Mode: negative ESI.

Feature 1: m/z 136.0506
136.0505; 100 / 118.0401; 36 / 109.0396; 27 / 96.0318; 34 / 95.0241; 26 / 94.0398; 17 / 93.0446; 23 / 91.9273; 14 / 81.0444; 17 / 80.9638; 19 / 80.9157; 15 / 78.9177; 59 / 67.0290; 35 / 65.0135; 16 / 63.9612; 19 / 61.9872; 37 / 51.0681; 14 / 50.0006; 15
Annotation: Mass differences fit H2O to 118.0401, HCN to 109.0396, C2H2O to 94.0398, HNCO to 93.0446. By mass alone: 109.0396 C5H5N2O-, 95.0241 C4H3N2O-, 94.0398 C4H4N3-, 93.0446 C5H5N2-, 81.0444 C4H5N2-, 67.0290 C3H3N2-. Eluted at 537 s. Collision energy 35.

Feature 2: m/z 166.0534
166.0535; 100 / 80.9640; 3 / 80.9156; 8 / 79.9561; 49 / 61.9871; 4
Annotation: Likely inorganic or metal-containing ion. Eluted at 545 s. Collision energy 35.

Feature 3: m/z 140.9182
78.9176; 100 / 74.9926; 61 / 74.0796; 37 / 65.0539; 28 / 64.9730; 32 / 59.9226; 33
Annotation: Likely inorganic or metal-containing ion. A better scan would help confirm this. Eluted at 556 s. Collision energy 35.

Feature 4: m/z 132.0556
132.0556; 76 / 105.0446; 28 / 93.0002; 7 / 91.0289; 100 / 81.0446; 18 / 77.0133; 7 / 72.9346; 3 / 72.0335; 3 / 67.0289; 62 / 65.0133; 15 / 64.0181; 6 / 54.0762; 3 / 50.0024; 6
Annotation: Mass differences fit HCN to 105.0446. By mass alone: 105.0446 C6H5N2-, 91.0289 C5H3N2-, 64.0181 C4H2N-. Eluted at 552 s. Collision energy 35.

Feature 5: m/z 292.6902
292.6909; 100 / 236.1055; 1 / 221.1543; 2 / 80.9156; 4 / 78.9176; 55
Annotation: Likely inorganic or metal-containing ion. Eluted at 549 s. Collision energy 35.

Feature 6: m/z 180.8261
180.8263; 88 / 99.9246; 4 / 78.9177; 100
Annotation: Likely inorganic or metal-containing ion. Eluted at 551 s. Collision energy 35.

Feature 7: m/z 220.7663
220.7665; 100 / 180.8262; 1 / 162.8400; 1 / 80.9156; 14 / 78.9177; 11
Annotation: Likely inorganic or metal-containing ion. Eluted at 551 s. Collision energy 35.

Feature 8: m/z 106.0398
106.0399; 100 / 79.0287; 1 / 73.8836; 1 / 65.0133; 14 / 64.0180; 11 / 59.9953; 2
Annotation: By mass alone: 79.0287 C4H3N2-, 64.0180 C4H2N-. Eluted at 548 s. Collision energy 35.

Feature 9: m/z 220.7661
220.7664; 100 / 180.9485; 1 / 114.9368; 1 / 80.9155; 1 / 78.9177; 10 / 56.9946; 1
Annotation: Likely inorganic or metal-containing ion. A better scan would help confirm this. Eluted at 532 s. Collision energy 35.

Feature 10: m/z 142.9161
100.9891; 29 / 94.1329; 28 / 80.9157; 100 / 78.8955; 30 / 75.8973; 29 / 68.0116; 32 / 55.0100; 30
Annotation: Likely inorganic or metal-containing ion. A better scan would help confirm this. Eluted at 545 s. Collision energy 35.

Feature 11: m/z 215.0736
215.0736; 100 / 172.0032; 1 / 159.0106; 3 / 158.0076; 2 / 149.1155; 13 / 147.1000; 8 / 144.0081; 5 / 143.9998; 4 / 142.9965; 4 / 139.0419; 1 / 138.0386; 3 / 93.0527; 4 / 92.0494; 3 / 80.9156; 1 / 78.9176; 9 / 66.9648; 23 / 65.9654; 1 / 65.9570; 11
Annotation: No annotation. The spectrum may be mixed. Eluted at 555 s. Collision energy 35.

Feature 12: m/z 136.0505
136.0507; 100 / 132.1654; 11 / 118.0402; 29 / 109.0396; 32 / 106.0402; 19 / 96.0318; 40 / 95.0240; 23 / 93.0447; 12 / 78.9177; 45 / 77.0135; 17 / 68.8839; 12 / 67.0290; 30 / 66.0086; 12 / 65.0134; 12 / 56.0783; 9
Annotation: Mass differences fit HCN to 109.0396, CH2O to 106.0402, HNCO to 93.0447. By mass alone: 109.0396 C5H5N2O-, 106.0402 C5H4N3-, 95.0240 C4H3N2O-, 93.0447 C5H5N2-, 67.0290 C3H3N2-. Eluted at 555 s. Collision energy 35.

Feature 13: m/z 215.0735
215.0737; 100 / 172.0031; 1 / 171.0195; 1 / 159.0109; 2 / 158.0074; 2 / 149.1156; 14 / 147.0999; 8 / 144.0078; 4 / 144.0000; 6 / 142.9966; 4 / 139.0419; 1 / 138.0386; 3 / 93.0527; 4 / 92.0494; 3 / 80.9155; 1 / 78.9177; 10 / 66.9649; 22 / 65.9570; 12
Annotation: No confident match or formula. Eluted at 544 s. Collision energy 35.

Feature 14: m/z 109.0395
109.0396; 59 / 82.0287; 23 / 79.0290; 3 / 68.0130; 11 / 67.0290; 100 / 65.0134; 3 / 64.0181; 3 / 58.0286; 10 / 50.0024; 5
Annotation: Mass differences fit HCN to 82.0287, C2H2O to 67.0290. By mass alone: 82.0287 C4H4NO-, 68.0130 C3H2NO-, 67.0290 C3H3N2-. Eluted at 557 s. Collision energy 35.

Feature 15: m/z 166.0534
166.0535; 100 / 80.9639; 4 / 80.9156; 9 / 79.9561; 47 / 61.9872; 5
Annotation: Likely inorganic or metal-containing ion. Eluted at 556 s. Collision energy 35.

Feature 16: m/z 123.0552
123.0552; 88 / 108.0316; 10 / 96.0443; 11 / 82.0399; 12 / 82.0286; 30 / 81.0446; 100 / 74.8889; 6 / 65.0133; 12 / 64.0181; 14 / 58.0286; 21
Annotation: Mass differences fit HCN to 96.0443, C2H2O to 81.0446. By mass alone: 82.0399 C3H4N3-, 82.0286 C4H4NO-, 81.0446 C4H5N2-, 64.0181 C4H2N-. Eluted at 550 s. Collision energy 35.

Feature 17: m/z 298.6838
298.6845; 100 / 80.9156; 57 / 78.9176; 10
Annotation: Likely inorganic or metal-containing ion. Eluted at 544 s. Collision energy 35.

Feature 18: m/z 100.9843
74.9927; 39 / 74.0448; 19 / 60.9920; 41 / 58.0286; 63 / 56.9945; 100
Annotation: Mass differences fit CO2 to 56.9945. Eluted at 529 s. Collision energy 35.

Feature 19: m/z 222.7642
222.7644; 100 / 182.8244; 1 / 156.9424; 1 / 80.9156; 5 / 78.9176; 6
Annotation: Likely inorganic or metal-containing ion. Eluted at 554 s. Collision energy 35.

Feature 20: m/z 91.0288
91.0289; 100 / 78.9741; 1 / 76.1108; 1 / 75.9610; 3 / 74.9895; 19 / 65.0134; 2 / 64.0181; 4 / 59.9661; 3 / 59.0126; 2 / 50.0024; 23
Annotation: By mass alone: 64.0181 C4H2N-. The spectrum may be mixed. Eluted at 547 s. Collision energy 35.

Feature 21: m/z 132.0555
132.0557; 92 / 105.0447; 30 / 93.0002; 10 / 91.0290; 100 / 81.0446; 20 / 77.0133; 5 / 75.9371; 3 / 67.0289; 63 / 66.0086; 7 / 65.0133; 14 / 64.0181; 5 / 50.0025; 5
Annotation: Mass differences fit HCN to 105.0447. By mass alone: 105.0447 C6H5N2-, 91.0290 C5H3N2-. Eluted at 529 s. Collision energy 35.

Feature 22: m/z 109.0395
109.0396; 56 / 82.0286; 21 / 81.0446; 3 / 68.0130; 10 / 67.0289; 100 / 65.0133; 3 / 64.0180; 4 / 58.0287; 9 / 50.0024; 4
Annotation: Mass differences fit HCN to 82.0286, C2H2O to 67.0289. By mass alone: 82.0286 C4H4NO-, 68.0130 C3H2NO-, 67.0289 C3H3N2-. Eluted at 534 s. Collision energy 35.

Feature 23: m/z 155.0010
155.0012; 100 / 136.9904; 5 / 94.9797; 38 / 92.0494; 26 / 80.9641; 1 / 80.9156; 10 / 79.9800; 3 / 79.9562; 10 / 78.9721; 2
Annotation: Likely inorganic or metal-containing ion. Eluted at 552 s. Collision energy 35.

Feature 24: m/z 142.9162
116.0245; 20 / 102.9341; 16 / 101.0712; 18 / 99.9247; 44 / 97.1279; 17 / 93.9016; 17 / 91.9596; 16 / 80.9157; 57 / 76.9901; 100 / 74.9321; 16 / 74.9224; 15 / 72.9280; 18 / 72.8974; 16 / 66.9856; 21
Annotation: Likely inorganic or metal-containing ion. A better scan would help confirm this. Eluted at 534 s. Collision energy 35.

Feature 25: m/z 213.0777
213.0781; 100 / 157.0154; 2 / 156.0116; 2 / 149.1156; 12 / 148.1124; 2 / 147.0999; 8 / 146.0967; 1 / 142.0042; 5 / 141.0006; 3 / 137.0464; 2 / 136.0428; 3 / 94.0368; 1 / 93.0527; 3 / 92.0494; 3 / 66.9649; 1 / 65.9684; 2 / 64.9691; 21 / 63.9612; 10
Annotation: By mass alone: 148.1124 C10H14N-, 92.0494 C6H6N-. Eluted at 549 s. Collision energy 35.

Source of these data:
MS platform: Q Exactive
Preparation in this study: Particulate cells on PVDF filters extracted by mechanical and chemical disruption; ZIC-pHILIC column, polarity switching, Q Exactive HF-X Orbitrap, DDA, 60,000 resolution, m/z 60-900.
Time: 12 hours
Treatment: 13C7,15N-labelled homarine
Method: HILIC negative mode DDA
Setting: Puget Sound seawater, 8 m depth, summer
Material: marine particulate matter on filter
Dose: 90 nM
Latitude and longitude as deposited: 48.15 N, 123.01 W
Study: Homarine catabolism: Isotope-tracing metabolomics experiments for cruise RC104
